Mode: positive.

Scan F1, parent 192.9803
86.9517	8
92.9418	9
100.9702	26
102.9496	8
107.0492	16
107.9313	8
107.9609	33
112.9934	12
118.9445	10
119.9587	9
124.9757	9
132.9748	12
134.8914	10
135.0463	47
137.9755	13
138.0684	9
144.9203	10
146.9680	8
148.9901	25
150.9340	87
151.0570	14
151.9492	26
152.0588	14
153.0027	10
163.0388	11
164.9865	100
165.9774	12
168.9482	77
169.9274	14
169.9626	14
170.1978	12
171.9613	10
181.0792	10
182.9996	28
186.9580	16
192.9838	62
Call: Reads as inorganic or metal-containing ion. (p = 0.65). Retention 504 s.

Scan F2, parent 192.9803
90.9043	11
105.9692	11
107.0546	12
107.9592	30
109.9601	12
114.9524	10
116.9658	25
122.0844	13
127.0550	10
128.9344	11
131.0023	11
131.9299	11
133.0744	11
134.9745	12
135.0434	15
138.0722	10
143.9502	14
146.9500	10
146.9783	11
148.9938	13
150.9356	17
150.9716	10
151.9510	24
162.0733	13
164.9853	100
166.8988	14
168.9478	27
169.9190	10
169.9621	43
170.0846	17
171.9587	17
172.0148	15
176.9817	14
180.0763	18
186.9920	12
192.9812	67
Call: Reads as inorganic or metal-containing ion. (p = 0.65). Retention 505 s.

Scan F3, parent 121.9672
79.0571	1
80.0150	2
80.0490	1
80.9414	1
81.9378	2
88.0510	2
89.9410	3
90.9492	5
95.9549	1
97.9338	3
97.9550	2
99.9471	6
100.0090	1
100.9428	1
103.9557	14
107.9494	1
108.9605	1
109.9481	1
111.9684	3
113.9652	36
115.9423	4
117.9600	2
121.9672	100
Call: Reads as inorganic or metal-containing ion. (p = 0.80). Retention 505 s.

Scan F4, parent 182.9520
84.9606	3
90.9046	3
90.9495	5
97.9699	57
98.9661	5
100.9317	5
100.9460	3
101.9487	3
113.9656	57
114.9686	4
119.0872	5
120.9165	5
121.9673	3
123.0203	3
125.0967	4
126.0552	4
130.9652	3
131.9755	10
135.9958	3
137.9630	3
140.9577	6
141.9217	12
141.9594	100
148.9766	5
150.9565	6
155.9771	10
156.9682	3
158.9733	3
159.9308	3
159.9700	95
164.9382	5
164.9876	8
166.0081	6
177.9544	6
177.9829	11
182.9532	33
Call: Reads as inorganic or metal-containing ion. (p = 0.80). Retention 506 s.

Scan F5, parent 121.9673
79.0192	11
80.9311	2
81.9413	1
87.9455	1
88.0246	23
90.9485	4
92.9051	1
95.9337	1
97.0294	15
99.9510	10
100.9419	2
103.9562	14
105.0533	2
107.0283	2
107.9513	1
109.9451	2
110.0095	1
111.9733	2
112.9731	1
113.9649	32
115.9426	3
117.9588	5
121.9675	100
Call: Reads as inorganic or metal-containing ion. (p = 0.80). Retention 507 s.

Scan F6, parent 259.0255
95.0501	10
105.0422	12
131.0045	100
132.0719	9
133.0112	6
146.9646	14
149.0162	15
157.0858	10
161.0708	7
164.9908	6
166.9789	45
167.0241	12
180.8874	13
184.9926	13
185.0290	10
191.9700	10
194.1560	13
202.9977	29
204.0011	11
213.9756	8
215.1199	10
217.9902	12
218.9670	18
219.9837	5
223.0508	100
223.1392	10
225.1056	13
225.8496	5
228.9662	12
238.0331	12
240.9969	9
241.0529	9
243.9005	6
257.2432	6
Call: Losses from the precursor: HCl to 223.0508. Retention 507 s.

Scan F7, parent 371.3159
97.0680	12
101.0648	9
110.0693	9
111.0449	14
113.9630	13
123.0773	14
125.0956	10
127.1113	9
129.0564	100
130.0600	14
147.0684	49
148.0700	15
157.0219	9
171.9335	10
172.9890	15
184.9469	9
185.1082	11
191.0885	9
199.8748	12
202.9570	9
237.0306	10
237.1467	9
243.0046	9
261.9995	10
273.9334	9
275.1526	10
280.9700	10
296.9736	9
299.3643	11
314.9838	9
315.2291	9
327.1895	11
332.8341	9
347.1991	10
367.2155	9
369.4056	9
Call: Best ion formula, uncertain: C22H43O4+. This scan alone may not settle the call. Much of the strong signal is not assigned to this ion. Retention 507 s.

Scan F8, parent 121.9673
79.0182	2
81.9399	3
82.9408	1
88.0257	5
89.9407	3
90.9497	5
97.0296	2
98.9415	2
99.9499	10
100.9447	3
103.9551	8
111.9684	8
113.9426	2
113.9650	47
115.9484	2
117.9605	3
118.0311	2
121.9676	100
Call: Reads as inorganic or metal-containing ion. (p = 0.80). Retention 508 s.

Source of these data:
MS platform: maXis 4G
Study design: Plasma from portal vein and peripheral blood of germ-free and specific-pathogen-free mice was profiled to see how the gut microbiota shapes circulating metabolites such as bile acids. Each sample was run undiluted and at 10x dilution.
Sample: run type: blank
Title: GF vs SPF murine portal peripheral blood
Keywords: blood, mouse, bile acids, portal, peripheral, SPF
